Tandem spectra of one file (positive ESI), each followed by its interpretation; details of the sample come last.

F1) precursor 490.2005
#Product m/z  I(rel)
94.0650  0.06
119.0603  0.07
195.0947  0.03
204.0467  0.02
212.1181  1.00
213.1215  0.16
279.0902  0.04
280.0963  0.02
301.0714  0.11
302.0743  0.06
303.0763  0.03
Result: By mass alone: 119.0603 C7H7N2+, 94.0650 C6H8N+. tR 1.9 min.

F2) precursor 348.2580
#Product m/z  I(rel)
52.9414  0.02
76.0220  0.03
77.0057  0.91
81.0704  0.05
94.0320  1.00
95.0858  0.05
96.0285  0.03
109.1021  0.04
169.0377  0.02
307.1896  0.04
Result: Formula candidates: C18H38NO3S+ (81% of fragment height). By mass alone: 95.0858 C7H11+. tR 4.5 min.

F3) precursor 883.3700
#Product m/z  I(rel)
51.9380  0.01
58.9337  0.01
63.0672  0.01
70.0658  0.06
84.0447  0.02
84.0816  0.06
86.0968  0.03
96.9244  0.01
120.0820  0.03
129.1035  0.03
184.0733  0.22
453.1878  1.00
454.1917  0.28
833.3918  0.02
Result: By mass alone: 84.0816 C5H10N+, 70.0658 C4H8N+. tR 4.8 min.

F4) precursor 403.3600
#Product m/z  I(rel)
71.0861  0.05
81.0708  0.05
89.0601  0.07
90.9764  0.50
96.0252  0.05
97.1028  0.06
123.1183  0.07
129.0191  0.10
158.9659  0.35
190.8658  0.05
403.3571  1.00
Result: By mass alone: 129.0191 C5H5O4+, 89.0601 C4H9O2+, 81.0708 C6H9+, 71.0861 C5H11+. tR 6.1 min.

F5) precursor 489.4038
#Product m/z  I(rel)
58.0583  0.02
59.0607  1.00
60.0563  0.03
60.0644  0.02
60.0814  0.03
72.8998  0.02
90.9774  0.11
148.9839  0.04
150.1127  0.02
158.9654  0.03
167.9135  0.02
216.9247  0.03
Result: Formula candidates: C30H53N2O3+ (51% of fragment height). By mass alone: 59.0607 C2H7N2+. tR 6.3 min.

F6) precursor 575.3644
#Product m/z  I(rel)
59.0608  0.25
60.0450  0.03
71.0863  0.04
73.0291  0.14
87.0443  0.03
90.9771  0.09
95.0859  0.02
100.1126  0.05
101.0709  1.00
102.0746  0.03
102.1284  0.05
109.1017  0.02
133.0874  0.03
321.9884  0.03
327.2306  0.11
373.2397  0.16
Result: By mass alone: 102.1284 C6H16N+, 101.0709 C4H9N2O+, 73.0291 C3H5O2+, 59.0608 C2H7N2+. tR 6.3 min.

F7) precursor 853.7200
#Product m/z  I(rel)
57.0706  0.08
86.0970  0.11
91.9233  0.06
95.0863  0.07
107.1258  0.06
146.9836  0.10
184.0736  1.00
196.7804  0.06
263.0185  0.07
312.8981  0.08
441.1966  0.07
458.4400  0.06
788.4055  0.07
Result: By mass alone: 95.0863 C7H11+, 86.0970 C5H12N+, 57.0706 C4H9+. tR 6.5 min.

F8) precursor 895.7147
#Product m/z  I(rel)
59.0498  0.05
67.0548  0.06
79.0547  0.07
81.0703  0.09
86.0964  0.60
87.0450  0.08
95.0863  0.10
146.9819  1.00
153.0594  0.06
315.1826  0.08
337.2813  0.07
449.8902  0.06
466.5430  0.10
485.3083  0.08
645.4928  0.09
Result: By mass alone: 95.0863 C7H11+, 87.0450 C4H7O2+, 86.0964 C5H12N+, 81.0703 C6H9+, 79.0547 C6H7+, 67.0548 C5H7+, 59.0498 C3H7O+. Possible markers: 86.0964 (leucine or isoleucine immonium). tR 6.8 min.

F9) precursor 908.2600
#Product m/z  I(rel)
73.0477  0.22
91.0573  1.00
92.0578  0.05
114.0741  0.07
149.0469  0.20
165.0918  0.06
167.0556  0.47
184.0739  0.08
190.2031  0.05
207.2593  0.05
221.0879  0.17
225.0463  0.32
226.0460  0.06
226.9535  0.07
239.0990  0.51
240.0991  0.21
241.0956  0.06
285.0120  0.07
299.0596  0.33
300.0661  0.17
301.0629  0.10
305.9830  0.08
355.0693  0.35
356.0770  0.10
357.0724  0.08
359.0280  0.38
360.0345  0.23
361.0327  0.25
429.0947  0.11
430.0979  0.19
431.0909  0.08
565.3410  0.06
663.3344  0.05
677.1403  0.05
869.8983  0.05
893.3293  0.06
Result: Reads as siloxane background ion. (p = 0.95). tR 7.0 min.

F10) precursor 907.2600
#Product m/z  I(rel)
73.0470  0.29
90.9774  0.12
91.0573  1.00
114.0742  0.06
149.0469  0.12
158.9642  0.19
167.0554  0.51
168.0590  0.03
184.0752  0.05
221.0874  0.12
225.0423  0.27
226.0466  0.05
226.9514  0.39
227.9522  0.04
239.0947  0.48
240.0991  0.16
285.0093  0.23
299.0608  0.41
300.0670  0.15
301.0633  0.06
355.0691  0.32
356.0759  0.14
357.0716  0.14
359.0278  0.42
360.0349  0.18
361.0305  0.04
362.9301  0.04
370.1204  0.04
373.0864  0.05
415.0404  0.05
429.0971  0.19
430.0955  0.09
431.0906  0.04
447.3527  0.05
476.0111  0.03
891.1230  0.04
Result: Reads as siloxane background ion. (p = 0.95). tR 7.0 min.

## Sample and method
Organism or sample type: Homo sapiens
Mass spectrometer: Q Exactive
Preparation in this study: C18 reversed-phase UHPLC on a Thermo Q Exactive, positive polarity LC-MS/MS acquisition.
Material: blood plasma
Method: C18 RP-UHPLC, positive mode, Q Exactive
Title: ONR HumanStudy
Keywords: Sleep
MassIVE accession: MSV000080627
